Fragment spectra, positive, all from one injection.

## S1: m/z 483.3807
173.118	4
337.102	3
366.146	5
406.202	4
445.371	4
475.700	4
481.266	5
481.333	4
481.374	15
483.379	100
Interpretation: Ion formula probably C32H51O3+. This scan alone may not settle the call. Observed at 8.2 min.

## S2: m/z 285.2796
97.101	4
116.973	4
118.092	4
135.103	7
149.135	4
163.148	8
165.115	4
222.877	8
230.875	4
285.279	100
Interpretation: Ion formula probably C18H37O2+. This scan alone may not settle the call. Observed at 8.1 min.

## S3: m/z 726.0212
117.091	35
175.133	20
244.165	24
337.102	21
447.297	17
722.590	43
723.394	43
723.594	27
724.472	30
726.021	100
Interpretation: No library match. No confident formula. By mass alone: 117.091 C6H13O2+. Observed at 8.2 min.

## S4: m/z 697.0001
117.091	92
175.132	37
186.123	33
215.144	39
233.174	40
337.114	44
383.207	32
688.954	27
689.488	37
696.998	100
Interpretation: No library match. No confident formula. By mass alone: 117.091 C6H13O2+. Observed at 8.0 min.

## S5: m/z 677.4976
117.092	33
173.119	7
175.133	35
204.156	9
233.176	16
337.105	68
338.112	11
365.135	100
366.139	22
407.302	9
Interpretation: Ion formula probably C40H69O8+. This scan alone may not settle the call. Observed at 8.0 min.

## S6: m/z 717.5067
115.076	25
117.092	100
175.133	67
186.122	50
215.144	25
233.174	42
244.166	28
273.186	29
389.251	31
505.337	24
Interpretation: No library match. No confident formula. By mass alone: 117.092 C6H13O2+, 115.076 C6H11O2+. Observed at 8.2 min.

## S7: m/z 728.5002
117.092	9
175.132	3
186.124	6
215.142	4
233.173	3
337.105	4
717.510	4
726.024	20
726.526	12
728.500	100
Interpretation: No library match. No confident formula. Observed at 8.2 min.

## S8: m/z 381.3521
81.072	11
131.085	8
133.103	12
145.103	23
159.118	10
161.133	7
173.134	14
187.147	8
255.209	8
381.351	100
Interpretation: Peaks explained: 255.209 C19H27+, 187.147 C14H19+, 159.118 C12H15+, 131.085 C10H11+. Ion formula probably C28H45+. Observed at 8.1 min.

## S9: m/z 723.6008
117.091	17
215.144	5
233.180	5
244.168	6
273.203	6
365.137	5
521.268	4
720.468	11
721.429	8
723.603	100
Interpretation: Ion formula probably C44H80N2NaO4+. Another ion of the same compound would help confirm this. Observed at 8.1 min.

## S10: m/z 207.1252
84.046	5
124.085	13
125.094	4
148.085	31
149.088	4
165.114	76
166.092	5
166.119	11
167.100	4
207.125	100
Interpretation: Ion formula probably C10H15N4O+. This scan alone may not settle the call. Observed at 8.2 min.

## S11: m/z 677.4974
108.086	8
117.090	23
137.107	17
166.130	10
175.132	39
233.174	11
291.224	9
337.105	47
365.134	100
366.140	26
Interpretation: Ion formula probably C40H69O8+. This scan alone may not settle the call. Observed at 8.0 min.

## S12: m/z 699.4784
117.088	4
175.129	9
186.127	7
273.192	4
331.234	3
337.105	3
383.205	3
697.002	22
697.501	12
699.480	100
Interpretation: Ion formula probably C40H68NaO8+. Another ion of the same compound would help confirm this. Observed at 8.0 min.

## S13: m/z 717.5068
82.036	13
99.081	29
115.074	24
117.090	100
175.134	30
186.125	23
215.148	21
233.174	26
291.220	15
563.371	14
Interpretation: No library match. No confident formula. By mass alone: 99.081 C6H11O+. Observed at 8.2 min.

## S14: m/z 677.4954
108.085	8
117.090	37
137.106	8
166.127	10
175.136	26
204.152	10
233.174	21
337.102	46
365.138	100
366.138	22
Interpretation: Ion formula probably C40H69O8+. This scan alone may not settle the call. Observed at 8.0 min.

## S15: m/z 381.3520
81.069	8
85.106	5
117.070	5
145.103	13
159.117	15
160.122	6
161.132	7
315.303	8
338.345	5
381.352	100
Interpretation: Ion formula probably C28H45+. Observed at 8.1 min.

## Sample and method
Species: Homo sapiens
Instrument: maXis
Preparation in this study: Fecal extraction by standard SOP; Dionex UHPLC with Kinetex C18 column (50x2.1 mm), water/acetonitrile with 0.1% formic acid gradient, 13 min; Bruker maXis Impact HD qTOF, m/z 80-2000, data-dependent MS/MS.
Material: feces
Dataset: Danone fermentation study
Tags: fecal, fermentation, fermented foods
